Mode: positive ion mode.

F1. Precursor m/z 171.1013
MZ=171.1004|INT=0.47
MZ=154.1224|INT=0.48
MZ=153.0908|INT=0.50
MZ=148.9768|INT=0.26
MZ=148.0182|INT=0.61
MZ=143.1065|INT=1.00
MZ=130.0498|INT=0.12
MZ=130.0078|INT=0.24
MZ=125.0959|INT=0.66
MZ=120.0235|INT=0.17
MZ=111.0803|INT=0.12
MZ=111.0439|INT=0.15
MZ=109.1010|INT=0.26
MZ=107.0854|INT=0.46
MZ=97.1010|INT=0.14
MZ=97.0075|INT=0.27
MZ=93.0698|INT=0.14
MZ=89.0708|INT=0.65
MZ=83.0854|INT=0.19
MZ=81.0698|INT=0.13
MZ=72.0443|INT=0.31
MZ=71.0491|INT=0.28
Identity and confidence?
C9H15O3+; most likely C9H14O3 as [M+H]+. No structure assigned. (p = 0.87). RT 2.8 min.
Peak formulas, by exact mass: m/z 171.1004 precursor; m/z 153.0908 C9H13O2+ (H2O lost); m/z 143.1065 C8H15O2+ (CO lost); m/z 125.0959 C8H13O+ (CH2O2 lost); m/z 111.0803 C7H11O+ (C2H4O2 lost); m/z 111.0439 C6H7O2+ (C3H8O lost); m/z 109.1010 C8H13+ (CH2O3 lost); m/z 107.0854 C8H11+ (CH2O2 + H2O lost); m/z 97.1010 C7H13+ (C2H2O3 lost); m/z 93.0698 C7H9+ (C2H6O3 lost); m/z 83.0854 C6H11+ (C3H4O3 lost); m/z 81.0698 C6H9+ (C3H6O3 lost); m/z 71.0491 C4H7O+

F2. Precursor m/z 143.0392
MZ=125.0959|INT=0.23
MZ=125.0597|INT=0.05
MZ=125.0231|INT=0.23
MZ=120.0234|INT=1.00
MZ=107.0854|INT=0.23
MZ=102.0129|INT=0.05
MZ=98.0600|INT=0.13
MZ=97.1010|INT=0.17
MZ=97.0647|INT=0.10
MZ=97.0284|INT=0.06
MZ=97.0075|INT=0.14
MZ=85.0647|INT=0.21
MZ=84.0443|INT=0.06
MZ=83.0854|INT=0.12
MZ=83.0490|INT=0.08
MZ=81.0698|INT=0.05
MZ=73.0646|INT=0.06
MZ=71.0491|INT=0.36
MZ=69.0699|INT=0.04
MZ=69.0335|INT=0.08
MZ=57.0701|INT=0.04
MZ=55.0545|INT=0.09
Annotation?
Small ions: 98.0600 C5H8NO+, 97.0647 C6H9O+, 84.0443 C4H6NO+, 83.0490 C5H7O+, 71.0491 C4H7O+, 69.0335 C4H5O+, 55.0545 C4H7+. Formula: undetermined. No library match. RT 2.7 min.

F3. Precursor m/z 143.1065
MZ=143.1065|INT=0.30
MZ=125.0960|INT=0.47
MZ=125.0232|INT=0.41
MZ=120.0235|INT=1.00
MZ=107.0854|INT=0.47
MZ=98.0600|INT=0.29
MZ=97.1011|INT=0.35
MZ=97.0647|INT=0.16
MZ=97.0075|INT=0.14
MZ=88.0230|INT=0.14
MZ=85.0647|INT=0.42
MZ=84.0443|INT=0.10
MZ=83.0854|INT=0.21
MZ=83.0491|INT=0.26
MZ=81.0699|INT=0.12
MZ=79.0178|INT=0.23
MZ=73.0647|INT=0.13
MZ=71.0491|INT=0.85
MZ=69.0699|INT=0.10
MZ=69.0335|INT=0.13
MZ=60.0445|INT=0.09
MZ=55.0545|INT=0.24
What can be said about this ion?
The ion is C8H15O2+. (p = 1.00). RT 2.8 min.
Peak formulas, by exact mass: m/z 143.1065 precursor; m/z 125.0960 C8H13O+ (H2O lost); m/z 107.0854 C8H11+ (2 H2O lost); m/z 97.1011 C7H13+ (CH2O2 lost); m/z 97.0647 C6H9O+ (C2H6O lost); m/z 85.0647 C5H9O+ (C3H6O lost); m/z 83.0854 C6H11+ (C2H4O2 lost); m/z 83.0491 C5H7O+ (C3H8O lost); m/z 81.0699 C6H9+ (C2H6O2 lost); m/z 73.0647 C4H9O+ (C4H6O lost); m/z 71.0491 C4H7O+ (C4H8O lost); m/z 69.0699 C5H9+ (C3H6O2 lost); m/z 69.0335 C4H5O+ (C4H10O lost); m/z 55.0545 C4H7+ (C4H8O2 lost)

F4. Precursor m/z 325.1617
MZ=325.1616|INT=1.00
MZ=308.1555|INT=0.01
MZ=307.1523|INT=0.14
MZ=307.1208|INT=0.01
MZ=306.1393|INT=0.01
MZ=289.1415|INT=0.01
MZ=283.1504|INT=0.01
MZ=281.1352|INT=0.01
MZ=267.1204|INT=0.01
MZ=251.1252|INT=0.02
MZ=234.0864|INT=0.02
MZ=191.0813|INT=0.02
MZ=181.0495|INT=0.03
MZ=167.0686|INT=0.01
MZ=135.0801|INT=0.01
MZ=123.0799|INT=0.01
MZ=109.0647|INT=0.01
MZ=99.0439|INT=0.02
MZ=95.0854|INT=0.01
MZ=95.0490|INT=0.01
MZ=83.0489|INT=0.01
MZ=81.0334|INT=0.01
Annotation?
C15H26NaO6+; most likely C15H26O6 as [M+Na]+. No structure assigned. RT 2.7 min.

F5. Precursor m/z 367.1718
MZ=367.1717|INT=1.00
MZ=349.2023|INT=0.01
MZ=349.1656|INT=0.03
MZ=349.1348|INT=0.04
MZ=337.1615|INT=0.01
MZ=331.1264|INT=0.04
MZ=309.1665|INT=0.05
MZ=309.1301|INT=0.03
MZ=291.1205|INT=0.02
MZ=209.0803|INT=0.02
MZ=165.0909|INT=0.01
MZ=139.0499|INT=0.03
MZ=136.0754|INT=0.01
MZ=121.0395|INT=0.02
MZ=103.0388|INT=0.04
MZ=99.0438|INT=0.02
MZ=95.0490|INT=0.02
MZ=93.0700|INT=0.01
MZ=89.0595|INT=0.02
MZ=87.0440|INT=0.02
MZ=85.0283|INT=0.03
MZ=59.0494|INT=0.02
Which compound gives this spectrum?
Mass differences fit CH2O to 337.1615. Small ions: 165.0909 C10H13O2+, 139.0499 C6H7N2O2+, 136.0754 C8H10NO+, 103.0388 C4H7O3+, 99.0438 C5H7O2+, 95.0490 C6H7O+, 93.0700 C7H9+, 89.0595 C4H9O2+, 87.0440 C4H7O2+, 85.0283 C4H5O2+, 59.0494 C3H7O+. Possible markers: 136.0754 (tyrosine immonium), 89.0595 (polyethylene glycol unit). Formula: undetermined. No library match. RT 2.7 min.

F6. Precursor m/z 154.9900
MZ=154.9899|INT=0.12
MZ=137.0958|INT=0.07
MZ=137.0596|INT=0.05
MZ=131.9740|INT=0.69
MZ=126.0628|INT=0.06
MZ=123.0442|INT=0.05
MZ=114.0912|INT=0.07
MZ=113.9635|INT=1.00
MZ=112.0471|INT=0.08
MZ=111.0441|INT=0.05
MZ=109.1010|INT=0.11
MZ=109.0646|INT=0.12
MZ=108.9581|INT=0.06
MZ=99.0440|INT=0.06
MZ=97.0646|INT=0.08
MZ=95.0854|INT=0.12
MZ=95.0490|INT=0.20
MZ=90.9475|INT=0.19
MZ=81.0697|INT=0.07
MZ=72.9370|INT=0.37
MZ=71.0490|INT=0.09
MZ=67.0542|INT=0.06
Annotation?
Likely iron adduct ion: FeC4H7N2O+. (p = 0.89). RT 2.6 min.

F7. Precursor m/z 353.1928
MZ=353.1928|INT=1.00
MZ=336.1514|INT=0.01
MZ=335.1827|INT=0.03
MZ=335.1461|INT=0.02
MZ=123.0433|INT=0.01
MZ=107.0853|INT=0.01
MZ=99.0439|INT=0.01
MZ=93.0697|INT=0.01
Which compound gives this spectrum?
C17H30NaO6+; most likely C17H30O6 as [M+Na]+. No structure assigned. (p = 0.82). RT 2.8 min.
Peak formulas, by exact mass: m/z 353.1928 precursor; m/z 335.1827 C17H28NaO5+ (H2O lost); m/z 123.0433 C7H7O2+; m/z 107.0853 C8H11+; m/z 99.0439 C5H7O2+; m/z 93.0697 C7H9+

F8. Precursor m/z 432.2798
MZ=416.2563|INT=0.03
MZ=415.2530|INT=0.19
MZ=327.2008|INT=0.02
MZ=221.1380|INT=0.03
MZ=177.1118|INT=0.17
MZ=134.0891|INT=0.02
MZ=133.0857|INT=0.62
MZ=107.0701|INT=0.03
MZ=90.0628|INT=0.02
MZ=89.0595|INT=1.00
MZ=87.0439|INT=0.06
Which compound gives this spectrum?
Likely Nonaethylene glycol, OCCOCCOCCOCCOCCOCCOCCOCCOCCO (C18H38O10, [M+NH4]+). (p = 0.88). RT 2.8 min.
Peak formulas, by exact mass: m/z 415.2530 C18H39O10+ (NH3 lost); m/z 177.1118 C8H17O4+ (piece *CCOCCOCCOCCO); m/z 133.0857 C6H13O3+ (piece *CCOCCOCCO); m/z 89.0595 C4H9O2+ (piece *CCOCCO); m/z 87.0439 C4H7O2+
Candidates for C18H38O10 [M+NH4]+, with the chance of each: Nonaethylene glycol, OCCOCCOCCOCCOCCOCCOCCOCCOCCO (0.88); none of these (0.12)

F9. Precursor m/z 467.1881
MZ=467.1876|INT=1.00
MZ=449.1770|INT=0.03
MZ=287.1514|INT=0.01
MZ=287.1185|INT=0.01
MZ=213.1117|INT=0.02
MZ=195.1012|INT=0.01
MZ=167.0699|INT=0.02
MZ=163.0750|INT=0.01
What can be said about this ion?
C21H32NaO10+; most likely C21H32O10 as [M+Na]+. No structure assigned. (p = 0.76). RT 2.7 min.
Peak formulas, by exact mass: m/z 467.1876 precursor; m/z 449.1770 C21H30NaO9+ (H2O lost); m/z 213.1117 C11H17O4+; m/z 195.1012 C11H15O3+; m/z 167.0699 C9H11O3+; m/z 163.0750 C10H11O2+

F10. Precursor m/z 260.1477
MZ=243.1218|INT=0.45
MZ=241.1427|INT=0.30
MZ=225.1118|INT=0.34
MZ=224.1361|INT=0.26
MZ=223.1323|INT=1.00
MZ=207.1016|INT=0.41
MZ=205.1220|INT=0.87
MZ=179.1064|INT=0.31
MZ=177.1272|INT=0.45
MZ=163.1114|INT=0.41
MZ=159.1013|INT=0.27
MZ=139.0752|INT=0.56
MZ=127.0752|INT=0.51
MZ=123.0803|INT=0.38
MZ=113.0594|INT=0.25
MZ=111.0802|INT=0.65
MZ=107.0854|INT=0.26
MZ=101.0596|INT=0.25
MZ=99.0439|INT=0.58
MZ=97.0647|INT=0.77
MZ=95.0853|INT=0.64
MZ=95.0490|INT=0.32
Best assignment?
Ion formula probably C12H22NO5+. A better scan would help confirm this. (p = 0.51). RT 2.6 min.
Peak formulas, by exact mass: m/z 243.1218 C12H19O5+ (NH3 lost); m/z 225.1118 C12H17O4+ (H2O + NH3 lost); m/z 207.1016 C12H15O3+ (2 H2O + NH3 lost); m/z 179.1064 C11H15O2+ (CH7NO3 lost); m/z 163.1114 C11H15O+ (CH7NO4 lost); m/z 159.1013 C8H15O3+; m/z 139.0752 C8H11O2+; m/z 127.0752 C7H11O2+; m/z 123.0803 C8H11O+; m/z 113.0594 C6H9O2+; m/z 111.0802 C7H11O+; m/z 107.0854 C8H11+; m/z 101.0596 C5H9O2+; m/z 99.0439 C5H7O2+; m/z 97.0647 C6H9O+; m/z 95.0853 C7H11+; m/z 95.0490 C6H7O+

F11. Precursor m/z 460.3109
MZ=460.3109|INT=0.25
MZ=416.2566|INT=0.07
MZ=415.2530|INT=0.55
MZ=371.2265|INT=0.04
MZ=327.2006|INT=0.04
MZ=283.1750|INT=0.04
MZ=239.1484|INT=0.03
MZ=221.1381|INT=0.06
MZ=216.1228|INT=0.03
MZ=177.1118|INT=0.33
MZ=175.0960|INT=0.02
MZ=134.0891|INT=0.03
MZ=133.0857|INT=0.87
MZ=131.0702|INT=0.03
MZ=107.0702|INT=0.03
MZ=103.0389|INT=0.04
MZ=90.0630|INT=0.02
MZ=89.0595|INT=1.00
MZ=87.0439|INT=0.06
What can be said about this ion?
Tentatively PEG-10EO, CCOCCOCCOCCOCCOCCOCCOCCOCCOCCO (C20H42O10, [M+NH4]+). (p = 0.55). RT 2.8 min.
Peak formulas, by exact mass: m/z 460.3109 precursor; m/z 415.2530 C18H39O10+ (C2H7N lost); m/z 371.2265 C16H35O9+ (C4H11NO lost); m/z 283.1750 C12H27O7+; m/z 221.1381 C10H21O5+; m/z 177.1118 C8H17O4+; m/z 133.0857 C6H13O3+; m/z 89.0595 C4H9O2+; m/z 87.0439 C4H7O2+
Candidates for C20H42O10 [M+NH4]+, with the chance of each: PEG-10EO, CCOCCOCCOCCOCCOCCOCCOCCOCCOCCO (0.55); none of these (0.45)

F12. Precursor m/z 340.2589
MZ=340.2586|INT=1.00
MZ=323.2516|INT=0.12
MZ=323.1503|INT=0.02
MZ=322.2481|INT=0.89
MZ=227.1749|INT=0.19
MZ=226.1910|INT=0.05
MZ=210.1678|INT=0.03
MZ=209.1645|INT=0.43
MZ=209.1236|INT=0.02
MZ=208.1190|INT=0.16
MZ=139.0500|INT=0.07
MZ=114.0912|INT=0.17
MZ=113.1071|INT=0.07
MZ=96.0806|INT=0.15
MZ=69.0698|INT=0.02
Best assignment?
Likely O=C1CCCCCNC(=O)CCCCCNC(=O)CCCCCN1 (C18H33N3O3, [M+H]+). Class: Lactams. (p = 0.73). RT 2.6 min.
Peak formulas, by exact mass: m/z 340.2586 precursor; m/z 322.2481 C18H32N3O2+ (H2O lost); m/z 227.1749 C12H23N2O2+; m/z 226.1910 C12H24N3O+; m/z 209.1645 C12H21N2O+; m/z 139.0500 C6H7N2O2+; m/z 114.0912 C6H12NO+; m/z 113.1071 C6H13N2+; m/z 96.0806 C6H10N+
Candidates for C18H33N3O3 [M+H]+, with the chance of each: O=C1CCCCCNC(=O)CCCCCNC(=O)CCCCCN1 (0.73); none of these (0.27)

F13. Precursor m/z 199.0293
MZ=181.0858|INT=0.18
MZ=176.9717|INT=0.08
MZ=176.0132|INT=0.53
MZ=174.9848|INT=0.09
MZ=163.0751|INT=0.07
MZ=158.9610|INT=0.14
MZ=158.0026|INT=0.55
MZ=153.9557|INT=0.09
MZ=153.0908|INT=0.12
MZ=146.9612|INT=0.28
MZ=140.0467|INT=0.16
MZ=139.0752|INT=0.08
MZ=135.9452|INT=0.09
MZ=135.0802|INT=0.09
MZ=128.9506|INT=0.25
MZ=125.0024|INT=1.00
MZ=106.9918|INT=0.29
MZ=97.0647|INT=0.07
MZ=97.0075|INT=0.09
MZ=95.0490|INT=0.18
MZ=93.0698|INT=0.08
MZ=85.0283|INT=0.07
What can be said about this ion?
Formula: undetermined. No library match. RT 2.6 min.

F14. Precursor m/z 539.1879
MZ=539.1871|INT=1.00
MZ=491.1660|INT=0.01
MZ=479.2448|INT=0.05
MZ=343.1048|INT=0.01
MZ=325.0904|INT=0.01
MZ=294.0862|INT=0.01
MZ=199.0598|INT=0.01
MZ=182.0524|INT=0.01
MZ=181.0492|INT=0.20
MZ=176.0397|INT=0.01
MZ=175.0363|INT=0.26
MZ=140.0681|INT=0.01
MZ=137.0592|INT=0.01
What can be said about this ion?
Ion formula probably C27H32NaO10+. (p = 0.53). RT 2.8 min.
Peak formulas, by exact mass: m/z 539.1871 precursor; m/z 491.1660 C26H28NaO8+ (CH4O2 lost); m/z 325.0904 C15H17O8+; m/z 199.0598 C9H11O5+; m/z 181.0492 C9H9O4+; m/z 175.0363 C8H8NaO3+
Candidates for C27H32O10 [M+Na]+, with the chance of each: COc1cc(C(O)C(CO)Oc2ccc(C(O)C(CO)c3ccc(O)c(OC)c3)cc2OC)ccc1O (0.31); none of these (0.69)

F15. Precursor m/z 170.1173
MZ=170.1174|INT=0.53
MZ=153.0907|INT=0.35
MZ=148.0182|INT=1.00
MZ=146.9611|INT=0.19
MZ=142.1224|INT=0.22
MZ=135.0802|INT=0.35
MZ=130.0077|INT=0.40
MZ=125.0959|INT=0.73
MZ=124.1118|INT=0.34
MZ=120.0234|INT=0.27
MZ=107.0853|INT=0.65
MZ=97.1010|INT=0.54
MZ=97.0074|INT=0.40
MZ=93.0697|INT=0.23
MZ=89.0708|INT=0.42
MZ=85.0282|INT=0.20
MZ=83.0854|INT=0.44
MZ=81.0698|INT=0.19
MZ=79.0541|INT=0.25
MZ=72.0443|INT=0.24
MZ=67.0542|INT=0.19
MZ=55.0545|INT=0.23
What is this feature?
The ion is C9H16NO2+. (p = 1.00). RT 2.7 min.
Peak formulas, by exact mass: m/z 170.1174 precursor; m/z 153.0907 C9H13O2+ (NH3 lost); m/z 142.1224 C8H16NO+ (CO lost); m/z 135.0802 C9H11O+ (H2O + NH3 lost); m/z 125.0959 C8H13O+ (CH3NO lost); m/z 124.1118 C8H14N+ (CH2O2 lost); m/z 107.0853 C8H11+ (CH5NO2 lost); m/z 97.1010 C7H13+ (C2H3NO2 lost); m/z 93.0697 C7H9+ (C2H7NO2 lost); m/z 85.0282 C4H5O2+ (C5H11N lost); m/z 83.0854 C6H11+ (C3H5NO2 lost); m/z 81.0698 C6H9+ (C3H7NO2 lost); m/z 79.0541 C6H7+ (C3H9NO2 lost); m/z 72.0443 C3H6NO+ (C6H10O lost); m/z 67.0542 C5H7+; m/z 55.0545 C4H7+

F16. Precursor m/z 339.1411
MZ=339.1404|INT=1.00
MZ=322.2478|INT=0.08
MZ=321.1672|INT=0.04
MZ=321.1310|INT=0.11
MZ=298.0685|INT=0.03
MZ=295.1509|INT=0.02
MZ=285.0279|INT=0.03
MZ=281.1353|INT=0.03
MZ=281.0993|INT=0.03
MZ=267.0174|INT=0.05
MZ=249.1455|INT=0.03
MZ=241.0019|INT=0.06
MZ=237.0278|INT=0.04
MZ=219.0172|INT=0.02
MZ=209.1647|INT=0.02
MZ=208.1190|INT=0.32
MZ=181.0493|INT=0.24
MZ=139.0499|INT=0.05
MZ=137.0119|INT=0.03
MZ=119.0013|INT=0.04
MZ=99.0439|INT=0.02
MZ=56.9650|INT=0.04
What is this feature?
Ion formula probably C15H24NaO7+. RT 2.7 min.

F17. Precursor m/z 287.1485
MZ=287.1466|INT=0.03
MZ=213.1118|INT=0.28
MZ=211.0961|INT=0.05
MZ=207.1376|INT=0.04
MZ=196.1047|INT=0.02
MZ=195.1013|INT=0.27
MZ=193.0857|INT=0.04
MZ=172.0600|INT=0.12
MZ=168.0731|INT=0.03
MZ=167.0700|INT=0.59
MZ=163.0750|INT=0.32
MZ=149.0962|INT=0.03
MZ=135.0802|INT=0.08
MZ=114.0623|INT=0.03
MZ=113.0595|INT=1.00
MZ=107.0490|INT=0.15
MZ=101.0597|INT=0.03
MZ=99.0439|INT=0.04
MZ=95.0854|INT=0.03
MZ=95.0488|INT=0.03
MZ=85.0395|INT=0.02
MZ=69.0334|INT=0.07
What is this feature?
Ion formula probably C14H23O6+. (p = 0.64). RT 2.6 min.
Peak formulas, by exact mass: m/z 287.1466 precursor; m/z 213.1118 C11H17O4+ (C3H6O2 lost); m/z 211.0961 C11H15O4+ (C3H8O2 lost); m/z 207.1376 C13H19O2+ (CH4O4 lost); m/z 195.1013 C11H15O3+ (C3H8O3 lost); m/z 167.0700 C9H11O3+; m/z 135.0802 C9H11O+; m/z 113.0595 C6H9O2+; m/z 107.0490 C7H7O+; m/z 99.0439 C5H7O2+; m/z 69.0334 C4H5O+
Candidates for C14H22O6 [M+H]+, with the chance of each: C=C(C)C(=O)OCCOCCOCCOC(=O)C(=C)C (0.11); none of these (0.89)

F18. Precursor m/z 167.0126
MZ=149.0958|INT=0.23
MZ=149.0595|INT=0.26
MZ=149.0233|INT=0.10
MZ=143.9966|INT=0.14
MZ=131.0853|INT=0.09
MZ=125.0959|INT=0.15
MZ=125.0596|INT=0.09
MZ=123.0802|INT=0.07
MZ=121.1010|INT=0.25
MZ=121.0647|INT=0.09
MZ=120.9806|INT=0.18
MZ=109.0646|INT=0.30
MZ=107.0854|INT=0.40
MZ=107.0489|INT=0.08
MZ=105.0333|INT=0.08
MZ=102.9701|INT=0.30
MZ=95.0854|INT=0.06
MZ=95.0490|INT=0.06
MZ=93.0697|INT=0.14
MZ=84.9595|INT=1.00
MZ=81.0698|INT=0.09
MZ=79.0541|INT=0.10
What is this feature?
Likely inorganic or metal-containing ion. A better scan would help confirm this. (p = 0.78). RT 2.7 min.

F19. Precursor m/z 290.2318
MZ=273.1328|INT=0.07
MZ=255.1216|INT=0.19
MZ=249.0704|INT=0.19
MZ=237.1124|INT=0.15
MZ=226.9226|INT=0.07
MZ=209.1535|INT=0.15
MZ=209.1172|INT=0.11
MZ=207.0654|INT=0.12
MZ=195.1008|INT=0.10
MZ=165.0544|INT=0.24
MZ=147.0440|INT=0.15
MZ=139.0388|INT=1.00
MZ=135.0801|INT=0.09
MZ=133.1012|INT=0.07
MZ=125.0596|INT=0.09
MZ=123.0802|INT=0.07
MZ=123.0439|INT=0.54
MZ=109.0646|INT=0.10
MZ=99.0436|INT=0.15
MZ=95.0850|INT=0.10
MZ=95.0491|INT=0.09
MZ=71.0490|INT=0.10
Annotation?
Small ions: 71.0490 C4H7O+. Formula: undetermined. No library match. RT 2.6 min.

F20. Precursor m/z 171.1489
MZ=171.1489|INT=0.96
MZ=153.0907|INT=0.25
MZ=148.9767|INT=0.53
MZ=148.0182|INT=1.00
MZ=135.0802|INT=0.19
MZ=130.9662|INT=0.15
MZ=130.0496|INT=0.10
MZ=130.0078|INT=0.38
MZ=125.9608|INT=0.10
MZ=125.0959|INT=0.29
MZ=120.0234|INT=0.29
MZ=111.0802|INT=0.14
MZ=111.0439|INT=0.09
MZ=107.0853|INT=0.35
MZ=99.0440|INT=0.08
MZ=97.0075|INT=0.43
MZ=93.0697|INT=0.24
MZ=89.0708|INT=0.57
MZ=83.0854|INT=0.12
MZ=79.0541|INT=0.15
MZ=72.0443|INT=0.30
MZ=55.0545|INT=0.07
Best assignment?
Ion formula probably C9H19N2O+. A better scan would help confirm this. RT 2.6 min.

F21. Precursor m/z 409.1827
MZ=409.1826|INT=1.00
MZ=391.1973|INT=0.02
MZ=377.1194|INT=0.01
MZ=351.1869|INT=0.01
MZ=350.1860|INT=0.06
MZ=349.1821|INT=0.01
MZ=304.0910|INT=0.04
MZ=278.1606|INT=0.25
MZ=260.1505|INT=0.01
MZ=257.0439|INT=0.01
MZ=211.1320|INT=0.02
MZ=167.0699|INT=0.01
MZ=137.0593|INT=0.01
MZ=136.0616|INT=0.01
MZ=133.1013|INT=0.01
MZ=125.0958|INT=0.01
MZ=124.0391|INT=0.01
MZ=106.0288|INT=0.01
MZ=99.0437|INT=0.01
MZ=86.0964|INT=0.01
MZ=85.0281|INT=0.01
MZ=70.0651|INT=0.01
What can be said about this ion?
The ion is C16H34KO9+. This ion alone may not settle the call. RT 2.7 min.

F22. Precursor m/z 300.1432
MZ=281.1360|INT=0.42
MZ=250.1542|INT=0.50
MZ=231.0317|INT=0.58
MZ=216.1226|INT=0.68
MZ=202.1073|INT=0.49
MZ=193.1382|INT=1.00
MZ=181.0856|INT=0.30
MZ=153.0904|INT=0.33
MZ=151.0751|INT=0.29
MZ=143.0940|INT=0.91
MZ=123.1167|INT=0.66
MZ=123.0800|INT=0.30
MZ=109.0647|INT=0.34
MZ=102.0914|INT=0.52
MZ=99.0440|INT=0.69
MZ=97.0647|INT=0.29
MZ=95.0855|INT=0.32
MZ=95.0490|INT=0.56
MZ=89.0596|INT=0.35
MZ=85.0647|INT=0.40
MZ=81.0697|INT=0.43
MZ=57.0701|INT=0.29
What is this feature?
Ion formula probably C14H22NO6+. This ion alone may not settle the call. (p = 0.66). RT 2.6 min.
Peak formulas, by exact mass: m/z 216.1226 C10H18NO4+ (C4H4O2 lost); m/z 202.1073 C9H16NO4+ (C5H6O2 lost); m/z 181.0856 C10H13O3+; m/z 153.0904 C9H13O2+; m/z 151.0751 C9H11O2+; m/z 123.1167 C9H15+; m/z 123.0800 C8H11O+; m/z 109.0647 C7H9O+; m/z 102.0914 C5H12NO+; m/z 99.0440 C5H7O2+; m/z 97.0647 C6H9O+; m/z 95.0855 C7H11+; m/z 95.0490 C6H7O+; m/z 89.0596 C4H9O2+; m/z 85.0647 C5H9O+; m/z 81.0697 C6H9+; m/z 57.0701 C4H9+

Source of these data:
Source given for the study: built environment
Mass spectrometer: Q Exactive
Study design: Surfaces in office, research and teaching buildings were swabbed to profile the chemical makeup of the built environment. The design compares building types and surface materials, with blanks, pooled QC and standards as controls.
Setting: teaching building
Material: wood surface swab
Surface location: couch_Rarmrest
Extract: 50% ethanol
Method: C18 positive ESI Q Exactive Plus
Dataset: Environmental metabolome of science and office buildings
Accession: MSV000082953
